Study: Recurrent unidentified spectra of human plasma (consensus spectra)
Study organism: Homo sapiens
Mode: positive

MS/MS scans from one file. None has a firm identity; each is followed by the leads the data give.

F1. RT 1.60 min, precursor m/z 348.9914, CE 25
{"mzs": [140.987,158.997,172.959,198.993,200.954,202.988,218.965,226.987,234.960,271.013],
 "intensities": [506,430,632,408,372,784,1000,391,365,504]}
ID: Reads as inorganic or metal-containing ion. A better scan would help confirm this.

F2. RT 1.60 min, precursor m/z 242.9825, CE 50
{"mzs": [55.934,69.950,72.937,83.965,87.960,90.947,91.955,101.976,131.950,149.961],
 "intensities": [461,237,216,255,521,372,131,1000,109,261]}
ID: Reads as inorganic or metal-containing ion.

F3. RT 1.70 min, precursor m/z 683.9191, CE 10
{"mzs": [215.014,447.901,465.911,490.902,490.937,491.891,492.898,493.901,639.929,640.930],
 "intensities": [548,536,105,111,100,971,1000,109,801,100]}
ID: Reads as inorganic or metal-containing ion.

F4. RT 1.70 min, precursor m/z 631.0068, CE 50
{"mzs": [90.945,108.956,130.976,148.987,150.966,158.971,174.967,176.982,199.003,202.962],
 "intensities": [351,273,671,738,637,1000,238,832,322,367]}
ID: Reads as inorganic or metal-containing ion.

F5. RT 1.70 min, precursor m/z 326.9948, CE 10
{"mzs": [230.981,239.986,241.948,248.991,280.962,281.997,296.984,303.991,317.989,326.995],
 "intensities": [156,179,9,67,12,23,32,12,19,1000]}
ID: Reads as inorganic or metal-containing ion.

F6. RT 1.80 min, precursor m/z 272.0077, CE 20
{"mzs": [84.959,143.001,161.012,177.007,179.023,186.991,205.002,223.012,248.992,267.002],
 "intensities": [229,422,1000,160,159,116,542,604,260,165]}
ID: Probably not a sample metabolite as such: calcium adduct ion, CaC8H10NO7+.

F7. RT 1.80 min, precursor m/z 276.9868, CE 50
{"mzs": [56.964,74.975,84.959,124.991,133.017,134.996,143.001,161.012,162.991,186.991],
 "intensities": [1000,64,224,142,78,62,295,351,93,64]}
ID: Probably not a sample metabolite as such: calcium adduct ion, CaC7H9O9+.

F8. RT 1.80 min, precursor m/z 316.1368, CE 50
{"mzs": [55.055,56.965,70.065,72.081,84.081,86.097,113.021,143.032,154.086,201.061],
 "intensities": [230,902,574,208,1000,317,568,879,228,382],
 "label": ["C4H7+","","C4H8N+","C4H10N+","C5H10N+","C5H12N+","C3H6NaO3+","C4H8NaO4+ (loss of C8H15NO3)","C8H12NO2+ (loss of C4H11NaO5)",""]}
ID: Ion formula probably C12H23NNaO7+.

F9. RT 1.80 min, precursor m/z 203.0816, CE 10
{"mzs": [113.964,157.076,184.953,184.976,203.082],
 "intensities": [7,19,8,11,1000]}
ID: C11H11N2O2+; most likely C11H10N2O2 as [M+H]+. No structure assigned.

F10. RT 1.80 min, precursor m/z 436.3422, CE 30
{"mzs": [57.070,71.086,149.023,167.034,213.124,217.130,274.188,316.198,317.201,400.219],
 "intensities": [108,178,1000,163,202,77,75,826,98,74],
 "label": ["C4H9+","C5H11+","C8H5O3+","C8H7O4+","","","","","",""]}
ID: Ion formula probably C26H46NO4+.
Candidates for C26H42O4 [M+NH4]+, with the chance of each: Diisononyl phthalate, CC(C)CCCCCCOC(=O)c1ccccc1C(=O)OCCCCCCC(C)C, p=24%; Dinonyl phthalate, CCCCCCCCCOC(=O)c1ccccc1C(=O)OCCCCCCCCC, p=5%; not listed, p=71%

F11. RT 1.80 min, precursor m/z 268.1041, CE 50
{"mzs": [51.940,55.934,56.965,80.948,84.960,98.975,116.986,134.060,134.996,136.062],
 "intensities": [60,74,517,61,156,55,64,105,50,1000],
 "label": ["","","","","","","","C8H8NO+ (loss of C2H6N4O3)","","C5H6N5+ (loss of C5H8O4)"]}
ID: [M+H]+ of C10H13N5O4; a weak lead is Adenosine, Nc1ncnc2c1ncn2C1OC(CO)C(O)C1O or something close to it. Class: Purine nucleosides.
Candidates for C10H13N5O4 [M+H]+, with the chance of each: Adenosine, Nc1ncnc2c1ncn2C1OC(CO)C(O)C1O, p=28%; 2-(hydroxymethyl)-5-(2-imino-1H-purin-9-yl)oxolane-3,4-diol, N=c1nc2c(c[nH]1)ncn2C1OC(CO)C(O)C1O, p=6%; 2-(6-aminopurin-9-yl)oxane-3,4,5-triol, Nc1ncnc2c1ncn2C1OCC(O)C(O)C1O, p=5%; not listed, p=61%

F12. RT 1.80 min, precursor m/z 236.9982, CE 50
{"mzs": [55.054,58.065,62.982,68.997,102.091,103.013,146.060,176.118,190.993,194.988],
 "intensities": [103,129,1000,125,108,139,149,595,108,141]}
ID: Probably not a sample metabolite as such: salt cluster ion, C4H8O7Na3+.

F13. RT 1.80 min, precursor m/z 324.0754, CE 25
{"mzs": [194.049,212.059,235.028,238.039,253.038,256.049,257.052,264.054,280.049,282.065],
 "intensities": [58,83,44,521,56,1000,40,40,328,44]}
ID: Reads as metal adduct ion.

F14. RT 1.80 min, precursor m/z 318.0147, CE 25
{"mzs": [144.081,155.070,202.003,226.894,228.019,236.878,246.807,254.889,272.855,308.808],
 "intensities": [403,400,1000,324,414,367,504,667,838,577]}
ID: Reads as inorganic or metal-containing ion.

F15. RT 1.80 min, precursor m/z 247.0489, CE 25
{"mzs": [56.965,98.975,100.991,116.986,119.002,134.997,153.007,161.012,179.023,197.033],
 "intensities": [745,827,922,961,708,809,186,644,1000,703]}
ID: Probably not a sample metabolite as such: calcium adduct ion, CaC8H15O6+.
